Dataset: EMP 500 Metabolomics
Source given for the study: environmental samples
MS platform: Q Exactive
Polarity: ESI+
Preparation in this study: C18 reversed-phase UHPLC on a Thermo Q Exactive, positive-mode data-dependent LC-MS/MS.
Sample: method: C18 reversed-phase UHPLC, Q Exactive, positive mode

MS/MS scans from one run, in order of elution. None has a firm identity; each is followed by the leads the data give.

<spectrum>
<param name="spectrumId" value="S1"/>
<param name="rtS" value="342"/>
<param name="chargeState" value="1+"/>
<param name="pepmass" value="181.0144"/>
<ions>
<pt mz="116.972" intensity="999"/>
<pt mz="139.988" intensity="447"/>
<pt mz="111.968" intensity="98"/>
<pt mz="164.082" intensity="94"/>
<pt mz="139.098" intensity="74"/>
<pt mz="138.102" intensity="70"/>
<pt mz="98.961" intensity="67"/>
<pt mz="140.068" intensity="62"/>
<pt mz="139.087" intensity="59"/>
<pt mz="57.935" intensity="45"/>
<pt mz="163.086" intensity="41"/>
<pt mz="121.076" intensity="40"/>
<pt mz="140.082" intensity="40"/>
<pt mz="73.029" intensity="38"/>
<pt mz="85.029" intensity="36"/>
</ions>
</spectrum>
Likely nickel adduct ion: NiC6H9N3+.

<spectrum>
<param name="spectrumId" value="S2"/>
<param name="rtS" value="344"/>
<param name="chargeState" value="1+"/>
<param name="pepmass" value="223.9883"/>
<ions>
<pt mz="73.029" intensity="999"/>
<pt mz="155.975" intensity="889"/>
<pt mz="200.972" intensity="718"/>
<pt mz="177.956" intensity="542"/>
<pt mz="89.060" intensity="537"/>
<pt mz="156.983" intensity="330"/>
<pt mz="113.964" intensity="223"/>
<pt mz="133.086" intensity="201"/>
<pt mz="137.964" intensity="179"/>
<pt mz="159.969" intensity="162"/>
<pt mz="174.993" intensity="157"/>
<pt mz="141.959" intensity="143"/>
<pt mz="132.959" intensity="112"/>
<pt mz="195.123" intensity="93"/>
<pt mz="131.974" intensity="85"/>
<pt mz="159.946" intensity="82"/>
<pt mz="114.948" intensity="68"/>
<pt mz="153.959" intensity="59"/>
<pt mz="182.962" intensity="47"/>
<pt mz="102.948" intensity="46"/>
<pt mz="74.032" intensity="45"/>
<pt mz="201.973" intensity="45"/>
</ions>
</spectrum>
Reads as inorganic or metal-containing ion.

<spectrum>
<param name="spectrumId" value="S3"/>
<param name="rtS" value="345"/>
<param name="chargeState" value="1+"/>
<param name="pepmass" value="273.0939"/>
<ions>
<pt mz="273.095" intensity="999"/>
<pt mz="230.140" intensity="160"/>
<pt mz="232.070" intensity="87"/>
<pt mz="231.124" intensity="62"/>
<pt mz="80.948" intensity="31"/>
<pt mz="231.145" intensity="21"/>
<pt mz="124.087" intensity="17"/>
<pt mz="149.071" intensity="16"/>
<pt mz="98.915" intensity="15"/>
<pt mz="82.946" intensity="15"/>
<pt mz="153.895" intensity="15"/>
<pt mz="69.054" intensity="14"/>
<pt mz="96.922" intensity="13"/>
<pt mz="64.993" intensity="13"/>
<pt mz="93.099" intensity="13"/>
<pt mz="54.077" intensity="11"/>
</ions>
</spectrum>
Best ion formula, uncertain: C10H18NaO7+. Another ion of the same compound would help confirm this.

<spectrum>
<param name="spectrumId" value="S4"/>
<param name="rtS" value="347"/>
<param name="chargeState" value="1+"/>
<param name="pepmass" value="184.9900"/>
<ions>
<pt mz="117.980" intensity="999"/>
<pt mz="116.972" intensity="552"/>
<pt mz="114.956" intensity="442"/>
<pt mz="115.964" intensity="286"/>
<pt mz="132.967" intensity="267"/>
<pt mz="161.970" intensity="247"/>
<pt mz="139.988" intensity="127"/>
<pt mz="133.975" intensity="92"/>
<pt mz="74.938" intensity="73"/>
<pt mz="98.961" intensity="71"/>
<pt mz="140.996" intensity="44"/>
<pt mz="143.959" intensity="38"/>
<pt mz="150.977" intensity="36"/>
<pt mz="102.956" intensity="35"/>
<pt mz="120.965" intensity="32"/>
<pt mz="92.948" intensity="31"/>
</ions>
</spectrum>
Reads as inorganic or metal-containing ion.

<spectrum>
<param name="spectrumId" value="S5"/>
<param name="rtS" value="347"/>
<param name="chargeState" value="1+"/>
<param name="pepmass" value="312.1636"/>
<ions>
<pt mz="73.029" intensity="999" label="C3H5O2+"/>
<pt mz="89.060" intensity="715" label="C4H9O2+"/>
<pt mz="133.086" intensity="480" label="C6H13O3+ (loss of C6H13NO5)"/>
<pt mz="239.149" intensity="405" label="C10H23O6+ (loss of C2H3NO2)"/>
<pt mz="80.948" intensity="132"/>
<pt mz="87.044" intensity="91" label="C4H7O2+"/>
<pt mz="267.144" intensity="60" label="C11H23O7+ (loss of CH3NO)"/>
<pt mz="177.112" intensity="48" label="C8H17O4+ (loss of C4H9NO4)"/>
</ions>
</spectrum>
Ion C12H26NO8+, likely [M+NH4]+ of C12H22O8; structure open.
Structure candidates for C12H22O8 [M+NH4]+, most likely first: O=COCCOCCOCCOCCOCCOC=O (in silico): 18%; something else: 82%

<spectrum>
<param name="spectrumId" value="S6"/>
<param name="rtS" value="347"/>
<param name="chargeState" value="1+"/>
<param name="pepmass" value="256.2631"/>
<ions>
<pt mz="256.263" intensity="999" label="C16H34NO+ (precursor)"/>
<pt mz="89.060" intensity="216"/>
<pt mz="84.081" intensity="134" label="C5H10N+ (loss of C11H24O)"/>
<pt mz="133.086" intensity="129"/>
<pt mz="239.149" intensity="121"/>
<pt mz="69.070" intensity="107" label="C5H9+ (loss of C11H25NO)"/>
<pt mz="70.065" intensity="103" label="C4H8N+ (loss of C12H26O)"/>
<pt mz="83.086" intensity="90" label="C6H11+ (loss of C10H23NO)"/>
<pt mz="55.055" intensity="75" label="C4H7+"/>
<pt mz="57.070" intensity="63" label="C4H9+ (loss of C12H25NO)"/>
<pt mz="97.101" intensity="60" label="C7H13+ (loss of C9H21NO)"/>
<pt mz="238.253" intensity="35" label="C16H32N+ (loss of H2O)"/>
<pt mz="71.086" intensity="33" label="C5H11+ (loss of C11H23NO)"/>
<pt mz="80.948" intensity="22"/>
<pt mz="98.097" intensity="22" label="C6H12N+ (loss of C10H22O)"/>
<pt mz="85.101" intensity="21" label="C6H13+ (loss of C10H21NO)"/>
<pt mz="81.070" intensity="20" label="C6H9+ (loss of C10H25NO)"/>
<pt mz="95.086" intensity="19" label="C7H11+ (loss of C9H23NO)"/>
<pt mz="177.111" intensity="19"/>
<pt mz="111.117" intensity="19" label="C8H15+ (loss of C8H19NO)"/>
<pt mz="67.055" intensity="18" label="C5H7+ (loss of C11H27NO)"/>
<pt mz="56.050" intensity="13" label="C3H6N+"/>
</ions>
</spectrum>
Ion C16H34NO+, likely [M+H]+ of C16H33NO; structure open.

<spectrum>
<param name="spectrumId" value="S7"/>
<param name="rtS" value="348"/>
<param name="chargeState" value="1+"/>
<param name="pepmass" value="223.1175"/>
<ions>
<pt mz="73.029" intensity="999" label="C3H5O2+ (loss of C6H14O4)"/>
<pt mz="89.060" intensity="547" label="C4H9O2+ (loss of C5H10O4)"/>
<pt mz="155.975" intensity="420"/>
<pt mz="200.972" intensity="358"/>
<pt mz="177.956" intensity="264"/>
<pt mz="133.086" intensity="161" label="C6H13O3+ (loss of C3H6O3)"/>
<pt mz="156.983" intensity="160"/>
<pt mz="113.964" intensity="107"/>
<pt mz="195.123" intensity="96" label="C8H19O5+ (loss of CO)"/>
<pt mz="159.969" intensity="92"/>
<pt mz="137.964" intensity="86"/>
<pt mz="174.993" intensity="84"/>
<pt mz="82.945" intensity="79"/>
<pt mz="141.959" intensity="56"/>
<pt mz="132.959" intensity="54"/>
<pt mz="164.081" intensity="45"/>
<pt mz="159.946" intensity="42"/>
<pt mz="114.948" intensity="38"/>
<pt mz="182.962" intensity="30"/>
</ions>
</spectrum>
[M+H]+ of C9H18O6; best candidate, uncertain: 2-[2-[2-(2-hydroxyethoxy)ethoxy]ethoxy]ethyl formate, O=COCCOCCOCCOCCO. Class: Carboxylic acids and derivatives.
Structure candidates for C9H18O6 [M+H]+, most likely first: 2-[2-[2-(2-hydroxyethoxy)ethoxy]ethoxy]ethyl formate, O=COCCOCCOCCOCCO: 50%; something else: 50%

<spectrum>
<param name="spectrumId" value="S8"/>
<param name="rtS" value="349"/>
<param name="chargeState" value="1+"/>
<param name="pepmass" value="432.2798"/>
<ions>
<pt mz="89.060" intensity="999" label="C4H9O2+ from *CCOCCO"/>
<pt mz="133.086" intensity="583" label="C6H13O3+ from *CCOCCOCCO"/>
<pt mz="177.112" intensity="142" label="C8H17O4+ from *CCOCCOCCOCCO"/>
<pt mz="415.254" intensity="118" label="C18H39O10+ (loss of NH3)"/>
<pt mz="417.254" intensity="63"/>
<pt mz="87.044" intensity="56" label="C4H7O2+"/>
<pt mz="216.139" intensity="33"/>
</ions>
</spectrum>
Likely Nonaethylene glycol, OCCOCCOCCOCCOCCOCCOCCOCCOCCO (C18H38O10, [M+NH4]+).
Structure candidates for C18H38O10 [M+NH4]+, most likely first: Nonaethylene glycol, OCCOCCOCCOCCOCCOCCOCCOCCOCCO: 88%; something else: 12%

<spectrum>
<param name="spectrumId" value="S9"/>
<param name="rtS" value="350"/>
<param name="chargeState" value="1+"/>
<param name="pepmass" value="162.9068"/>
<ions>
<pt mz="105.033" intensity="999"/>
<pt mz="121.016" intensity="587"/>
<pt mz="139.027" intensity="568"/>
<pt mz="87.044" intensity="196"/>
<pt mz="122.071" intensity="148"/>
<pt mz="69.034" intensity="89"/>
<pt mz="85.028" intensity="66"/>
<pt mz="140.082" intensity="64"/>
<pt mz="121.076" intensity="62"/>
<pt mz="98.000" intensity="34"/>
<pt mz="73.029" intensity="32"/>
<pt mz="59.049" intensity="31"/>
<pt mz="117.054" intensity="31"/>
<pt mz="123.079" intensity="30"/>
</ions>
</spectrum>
Unknown.

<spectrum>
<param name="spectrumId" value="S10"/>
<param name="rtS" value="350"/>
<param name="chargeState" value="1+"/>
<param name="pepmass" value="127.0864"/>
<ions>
<pt mz="109.028" intensity="999"/>
<pt mz="127.087" intensity="909" label="C6H11N2O+ (precursor)"/>
<pt mz="59.061" intensity="732" label="C2H7N2+ (loss of C4H4O)"/>
<pt mz="85.040" intensity="538" label="C3H5N2O+ (loss of C3H6)"/>
<pt mz="85.076" intensity="428" label="C4H9N2+ (loss of C2H2O)"/>
<pt mz="81.034" intensity="391" label="C5H5O+ (loss of CH6N2)"/>
<pt mz="69.034" intensity="364" label="C4H5O+ (loss of C2H6N2)"/>
<pt mz="99.092" intensity="201" label="C5H11N2+ (loss of CO)"/>
<pt mz="68.050" intensity="181" label="C4H6N+ (loss of C2H5NO)"/>
<pt mz="86.060" intensity="147" label="C4H8NO+ (loss of C2H3N)"/>
<pt mz="82.065" intensity="117" label="C5H8N+ (loss of CH3NO)"/>
<pt mz="110.060" intensity="115" label="C6H8NO+ (loss of NH3)"/>
<pt mz="84.045" intensity="86" label="C4H6NO+ (loss of C2H5N)"/>
<pt mz="86.097" intensity="75"/>
<pt mz="58.066" intensity="73" label="C3H8N+ (loss of C3H3NO)"/>
<pt mz="53.039" intensity="73" label="C4H5+ (loss of C2H6N2O)"/>
<pt mz="81.045" intensity="67" label="C4H5N2+ (loss of C2H6O)"/>
<pt mz="60.045" intensity="59" label="C2H6NO+ (loss of C4H5N)"/>
<pt mz="84.081" intensity="52" label="C5H10N+ (loss of HNCO)"/>
<pt mz="55.018" intensity="30"/>
</ions>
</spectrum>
Ion C6H11N2O+, likely [M+H]+ of C6H10N2O; structure open.
Structure candidates for C6H10N2O [M+H]+, most likely first: 2,4-dimethyl-4,5-dihydro-1H-pyrimidin-6-one, CC1=NC(C)CC(=O)N1: 51%; 2,5-dimethyl-4,5-dihydro-1H-pyrimidin-6-one, CC1=NCC(C)C(=O)N1: 12%; 2-methyl-1,4,5,6-tetrahydro-1,3-diazepin-7-one, CC1=NCCCC(=O)N1: 5%; something else: 32%

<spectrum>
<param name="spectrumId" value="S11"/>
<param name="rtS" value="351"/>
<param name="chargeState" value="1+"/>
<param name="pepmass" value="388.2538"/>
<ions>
<pt mz="89.060" intensity="999" label="C4H9O2+ from *CCOCCO"/>
<pt mz="133.086" intensity="644" label="C6H13O3+ from *CCOCCOCCO"/>
<pt mz="177.112" intensity="190" label="C8H17O4+ from *CCOCCOCCOCCO"/>
<pt mz="371.228" intensity="170" label="C16H35O9+ (loss of NH3)"/>
<pt mz="80.948" intensity="68"/>
<pt mz="87.044" intensity="43" label="C4H7O2+"/>
</ions>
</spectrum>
Likely Octaethylene glycol, OCCOCCOCCOCCOCCOCCOCCOCCO (C16H34O9, [M+NH4]+).
Structure candidates for C16H34O9 [M+NH4]+, most likely first: Octaethylene glycol, OCCOCCOCCOCCOCCOCCOCCOCCO: 90%; something else: 10%

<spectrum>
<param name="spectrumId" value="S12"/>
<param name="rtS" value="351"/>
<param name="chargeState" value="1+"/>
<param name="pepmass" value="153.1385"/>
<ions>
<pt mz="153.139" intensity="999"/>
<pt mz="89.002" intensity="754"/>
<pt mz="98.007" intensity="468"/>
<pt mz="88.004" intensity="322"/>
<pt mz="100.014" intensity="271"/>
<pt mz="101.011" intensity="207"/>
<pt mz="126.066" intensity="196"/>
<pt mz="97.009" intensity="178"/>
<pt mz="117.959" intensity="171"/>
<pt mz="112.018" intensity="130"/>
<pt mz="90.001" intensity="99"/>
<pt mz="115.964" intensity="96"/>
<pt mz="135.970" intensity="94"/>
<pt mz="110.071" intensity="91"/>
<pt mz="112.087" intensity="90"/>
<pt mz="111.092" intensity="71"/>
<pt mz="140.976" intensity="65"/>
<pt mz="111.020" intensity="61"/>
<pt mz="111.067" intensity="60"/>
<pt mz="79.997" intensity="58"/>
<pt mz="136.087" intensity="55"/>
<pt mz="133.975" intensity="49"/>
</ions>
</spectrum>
Best ion formula, uncertain: C9H17N2+. This scan alone may not settle the call. Much of the strong signal is not assigned to this ion.

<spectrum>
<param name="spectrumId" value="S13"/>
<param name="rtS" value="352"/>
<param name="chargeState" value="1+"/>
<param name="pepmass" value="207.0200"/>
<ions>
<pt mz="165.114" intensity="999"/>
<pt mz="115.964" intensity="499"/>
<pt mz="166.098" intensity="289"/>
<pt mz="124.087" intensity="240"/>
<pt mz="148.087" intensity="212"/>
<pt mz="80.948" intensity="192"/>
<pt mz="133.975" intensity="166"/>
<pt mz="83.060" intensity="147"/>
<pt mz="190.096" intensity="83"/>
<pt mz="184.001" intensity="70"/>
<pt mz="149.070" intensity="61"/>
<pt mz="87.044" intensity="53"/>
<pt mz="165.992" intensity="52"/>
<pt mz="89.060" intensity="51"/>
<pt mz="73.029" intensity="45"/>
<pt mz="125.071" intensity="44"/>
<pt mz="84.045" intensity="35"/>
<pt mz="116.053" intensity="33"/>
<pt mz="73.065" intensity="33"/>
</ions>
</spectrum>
No confident match or formula.

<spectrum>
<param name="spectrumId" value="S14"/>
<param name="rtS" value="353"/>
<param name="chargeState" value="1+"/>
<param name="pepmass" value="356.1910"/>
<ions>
<pt mz="73.029" intensity="999" label="C3H5O2+"/>
<pt mz="89.060" intensity="667" label="C4H9O2+"/>
<pt mz="133.086" intensity="419" label="C6H13O3+"/>
<pt mz="283.175" intensity="277" label="C12H27O7+ (loss of C2H3NO2)"/>
<pt mz="87.044" intensity="85" label="C4H7O2+"/>
<pt mz="80.948" intensity="81"/>
<pt mz="177.112" intensity="74" label="C8H17O4+ (loss of C6H13NO5)"/>
</ions>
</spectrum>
Best ion formula, uncertain: C14H30NO9+.
Structure candidates for C14H26O9 [M+NH4]+, most likely first: O=COCCOCCOCCOCCOCCOCCOC=O (in silico): 9%; O=C(O)CCOCCOCCOCCOCCOCCC(=O)O: 4%; something else: 87%

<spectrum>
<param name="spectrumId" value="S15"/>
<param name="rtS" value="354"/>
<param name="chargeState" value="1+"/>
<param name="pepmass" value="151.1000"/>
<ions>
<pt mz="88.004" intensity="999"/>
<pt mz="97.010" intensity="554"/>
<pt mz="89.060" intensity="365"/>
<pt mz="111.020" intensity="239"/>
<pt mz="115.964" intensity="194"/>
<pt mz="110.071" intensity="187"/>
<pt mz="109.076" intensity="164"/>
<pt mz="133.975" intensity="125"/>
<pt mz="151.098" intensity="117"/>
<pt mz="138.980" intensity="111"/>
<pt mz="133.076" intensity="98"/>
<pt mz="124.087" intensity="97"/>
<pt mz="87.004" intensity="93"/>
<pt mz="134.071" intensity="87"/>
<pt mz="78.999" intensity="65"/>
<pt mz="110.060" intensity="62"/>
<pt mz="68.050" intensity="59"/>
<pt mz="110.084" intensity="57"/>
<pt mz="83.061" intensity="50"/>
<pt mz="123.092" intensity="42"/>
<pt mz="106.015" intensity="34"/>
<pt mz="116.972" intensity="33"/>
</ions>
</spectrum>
Fragments with one fitting formula: 110.060 C6H8NO+, 83.061 C4H7N2+, 68.050 C4H6N+.

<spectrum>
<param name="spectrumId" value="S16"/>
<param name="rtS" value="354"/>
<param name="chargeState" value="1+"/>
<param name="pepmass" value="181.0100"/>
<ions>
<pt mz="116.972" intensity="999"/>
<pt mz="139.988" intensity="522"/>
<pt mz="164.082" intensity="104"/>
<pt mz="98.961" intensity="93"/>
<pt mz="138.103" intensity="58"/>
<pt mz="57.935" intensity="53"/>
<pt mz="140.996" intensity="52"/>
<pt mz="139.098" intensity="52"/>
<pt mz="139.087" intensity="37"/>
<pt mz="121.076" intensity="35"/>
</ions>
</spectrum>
Reads as inorganic or metal-containing ion. This scan alone may not settle the call.

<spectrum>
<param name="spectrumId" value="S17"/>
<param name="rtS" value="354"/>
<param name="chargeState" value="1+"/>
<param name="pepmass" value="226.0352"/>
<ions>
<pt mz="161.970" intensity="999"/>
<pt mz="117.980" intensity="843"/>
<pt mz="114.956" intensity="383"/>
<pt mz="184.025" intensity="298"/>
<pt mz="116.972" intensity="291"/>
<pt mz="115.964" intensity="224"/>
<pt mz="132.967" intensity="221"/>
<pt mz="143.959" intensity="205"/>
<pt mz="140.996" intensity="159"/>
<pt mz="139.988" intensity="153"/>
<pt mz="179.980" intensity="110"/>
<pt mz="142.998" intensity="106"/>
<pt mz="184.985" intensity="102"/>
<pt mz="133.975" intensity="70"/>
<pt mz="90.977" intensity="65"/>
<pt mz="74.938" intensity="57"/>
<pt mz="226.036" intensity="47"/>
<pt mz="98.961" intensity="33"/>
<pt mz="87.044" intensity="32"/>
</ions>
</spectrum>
Reads as inorganic or metal-containing ion.

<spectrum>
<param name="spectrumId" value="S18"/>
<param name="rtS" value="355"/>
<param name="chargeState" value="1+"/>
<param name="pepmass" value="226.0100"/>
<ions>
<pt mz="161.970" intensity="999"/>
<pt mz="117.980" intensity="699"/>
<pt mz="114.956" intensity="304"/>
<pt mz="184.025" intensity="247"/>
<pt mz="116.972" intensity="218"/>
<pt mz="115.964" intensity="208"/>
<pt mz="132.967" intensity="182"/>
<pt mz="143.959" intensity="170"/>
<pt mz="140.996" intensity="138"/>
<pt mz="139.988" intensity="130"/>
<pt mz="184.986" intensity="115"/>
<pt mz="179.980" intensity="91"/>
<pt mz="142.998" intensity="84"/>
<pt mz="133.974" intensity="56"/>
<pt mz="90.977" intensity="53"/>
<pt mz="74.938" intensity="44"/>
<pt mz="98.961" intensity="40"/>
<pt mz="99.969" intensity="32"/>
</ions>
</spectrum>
Reads as inorganic or metal-containing ion.

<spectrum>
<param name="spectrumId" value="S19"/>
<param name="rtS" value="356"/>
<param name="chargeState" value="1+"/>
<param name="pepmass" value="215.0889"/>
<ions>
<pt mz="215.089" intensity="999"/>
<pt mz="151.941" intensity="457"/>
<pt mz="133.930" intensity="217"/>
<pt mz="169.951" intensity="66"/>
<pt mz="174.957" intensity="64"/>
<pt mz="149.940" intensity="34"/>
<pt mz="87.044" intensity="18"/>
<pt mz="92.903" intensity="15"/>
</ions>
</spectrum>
Reads as inorganic or metal-containing ion.

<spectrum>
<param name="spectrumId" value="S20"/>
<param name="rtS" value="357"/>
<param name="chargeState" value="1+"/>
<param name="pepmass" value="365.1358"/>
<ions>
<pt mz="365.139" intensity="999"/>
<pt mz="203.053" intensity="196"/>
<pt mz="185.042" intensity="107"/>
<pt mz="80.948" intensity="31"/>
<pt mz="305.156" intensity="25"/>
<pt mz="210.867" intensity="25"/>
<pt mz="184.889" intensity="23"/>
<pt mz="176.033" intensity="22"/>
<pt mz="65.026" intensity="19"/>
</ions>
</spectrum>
Formula candidates: C18H25N2O2S2+ (71% of fragment height).

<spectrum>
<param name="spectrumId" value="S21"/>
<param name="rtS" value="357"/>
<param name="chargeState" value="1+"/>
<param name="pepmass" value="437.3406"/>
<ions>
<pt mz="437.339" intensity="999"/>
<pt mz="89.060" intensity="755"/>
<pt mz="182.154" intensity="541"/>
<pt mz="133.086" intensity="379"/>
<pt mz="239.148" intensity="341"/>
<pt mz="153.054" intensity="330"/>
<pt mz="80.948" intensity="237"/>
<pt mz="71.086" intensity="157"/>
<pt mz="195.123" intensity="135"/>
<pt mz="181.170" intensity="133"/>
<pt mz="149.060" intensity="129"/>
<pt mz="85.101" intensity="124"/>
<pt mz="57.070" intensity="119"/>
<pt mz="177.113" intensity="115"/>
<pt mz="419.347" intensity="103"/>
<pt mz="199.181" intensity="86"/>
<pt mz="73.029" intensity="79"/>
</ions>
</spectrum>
Best ion formula, uncertain: C30H45O2+. This scan alone may not settle the call.

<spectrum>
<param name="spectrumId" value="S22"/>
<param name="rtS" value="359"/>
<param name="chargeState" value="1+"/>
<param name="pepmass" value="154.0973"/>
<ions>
<pt mz="154.097" intensity="999" label="C7H12N3O+ (precursor)"/>
<pt mz="126.066" intensity="748" label="C5H8N3O+ (loss of C2H4)"/>
<pt mz="112.087" intensity="239" label="C5H10N3+ (loss of C2H2O)"/>
<pt mz="89.002" intensity="224"/>
<pt mz="98.007" intensity="173"/>
<pt mz="101.011" intensity="154"/>
<pt mz="136.087" intensity="118" label="C7H10N3+ (loss of H2O)"/>
<pt mz="95.060" intensity="113" label="C5H7N2+ (loss of C2H5NO)"/>
<pt mz="90.001" intensity="107"/>
<pt mz="112.051" intensity="105" label="C4H6N3O+ (loss of C3H6)"/>
<pt mz="59.061" intensity="101" label="C2H7N2+ (loss of C5H5NO)"/>
<pt mz="70.065" intensity="95" label="C4H8N+ (loss of C3H4N2O)"/>
<pt mz="109.076" intensity="88" label="C6H9N2+ (loss of CH3NO)"/>
<pt mz="99.006" intensity="79"/>
<pt mz="113.107" intensity="77"/>
<pt mz="113.071" intensity="75" label="C5H9N2O+ (loss of C2H3N)"/>
<pt mz="68.050" intensity="65" label="C4H6N+ (loss of C3H6N2O)"/>
<pt mz="112.076" intensity="65" label="C6H10NO+ (loss of CH2N2)"/>
<pt mz="111.067" intensity="65"/>
<pt mz="96.081" intensity="58" label="C6H10N+ (loss of CH2N2O)"/>
<pt mz="113.964" intensity="35"/>
<pt mz="117.960" intensity="35"/>
</ions>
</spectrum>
Ion C7H12N3O+, likely [M+H]+ of C7H11N3O; structure open.
Structure candidates for C7H11N3O [M+H]+, most likely first: N-Acetylhistamine, CC(=O)NCCc1c[nH]cn1: 24%; something else: 76%
